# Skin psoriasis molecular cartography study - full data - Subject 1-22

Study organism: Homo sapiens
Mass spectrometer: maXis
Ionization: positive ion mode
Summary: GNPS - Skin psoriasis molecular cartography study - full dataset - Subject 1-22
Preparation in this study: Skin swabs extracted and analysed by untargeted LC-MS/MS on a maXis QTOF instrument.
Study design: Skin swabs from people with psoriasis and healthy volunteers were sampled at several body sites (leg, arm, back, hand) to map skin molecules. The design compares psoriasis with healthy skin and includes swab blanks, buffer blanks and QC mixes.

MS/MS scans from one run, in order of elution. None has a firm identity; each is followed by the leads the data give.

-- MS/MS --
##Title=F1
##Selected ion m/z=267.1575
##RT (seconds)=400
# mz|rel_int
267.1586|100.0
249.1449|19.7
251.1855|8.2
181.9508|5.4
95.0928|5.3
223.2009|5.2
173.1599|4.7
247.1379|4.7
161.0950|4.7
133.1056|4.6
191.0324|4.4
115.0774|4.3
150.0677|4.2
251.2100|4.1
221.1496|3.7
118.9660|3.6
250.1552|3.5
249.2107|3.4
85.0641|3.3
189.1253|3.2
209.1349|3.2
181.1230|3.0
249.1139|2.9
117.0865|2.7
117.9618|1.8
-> Ion formula probably C15H23O4+. The call may need more than this one scan.

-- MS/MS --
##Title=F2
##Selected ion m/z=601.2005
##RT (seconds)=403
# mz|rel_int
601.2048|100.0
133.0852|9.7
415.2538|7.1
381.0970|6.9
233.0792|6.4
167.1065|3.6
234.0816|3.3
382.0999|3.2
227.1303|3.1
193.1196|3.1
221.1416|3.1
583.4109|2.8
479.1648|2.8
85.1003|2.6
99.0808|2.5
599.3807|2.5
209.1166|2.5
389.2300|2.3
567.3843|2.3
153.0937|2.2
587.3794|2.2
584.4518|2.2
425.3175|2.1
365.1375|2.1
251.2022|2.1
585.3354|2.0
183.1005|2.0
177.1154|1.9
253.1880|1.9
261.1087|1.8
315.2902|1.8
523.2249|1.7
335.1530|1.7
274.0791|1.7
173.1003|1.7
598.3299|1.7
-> Low-mass fragments fit 85.1003 C6H13+. Tentative formulas, best first: C22H38N2O15P+ (79% of fragment height). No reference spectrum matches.

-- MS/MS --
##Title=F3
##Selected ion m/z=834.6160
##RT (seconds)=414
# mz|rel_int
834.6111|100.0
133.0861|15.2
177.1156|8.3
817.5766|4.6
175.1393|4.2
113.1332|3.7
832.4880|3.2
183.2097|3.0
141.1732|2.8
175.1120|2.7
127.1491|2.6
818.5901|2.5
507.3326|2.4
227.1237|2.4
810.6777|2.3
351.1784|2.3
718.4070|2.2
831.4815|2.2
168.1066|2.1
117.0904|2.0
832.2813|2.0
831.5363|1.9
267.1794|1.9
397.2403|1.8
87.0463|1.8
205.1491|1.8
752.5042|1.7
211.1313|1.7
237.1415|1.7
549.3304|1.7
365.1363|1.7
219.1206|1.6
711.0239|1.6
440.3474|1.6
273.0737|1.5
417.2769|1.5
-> Low-mass fragments fit 127.1491 C9H19+, 113.1332 C8H17+. No confident formula. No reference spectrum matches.

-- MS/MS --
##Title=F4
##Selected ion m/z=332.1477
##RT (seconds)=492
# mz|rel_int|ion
149.0592|100.0|C9H9O2+
150.0634|19.8|
101.0600|7.4|C5H9O2+
96.0859|6.1|
313.3170|6.1|
297.1791|6.0|
89.0689|5.8|
147.0793|5.7|C10H11O+
240.2647|5.6|
94.0735|5.0|
297.3141|4.9|
106.0365|4.8|
236.8771|4.7|
330.3304|4.3|
151.1079|4.1|
155.0677|4.1|
-> Ion formula probably C18H22NO5+. A better scan would help confirm this. Estimated probability 0.84.
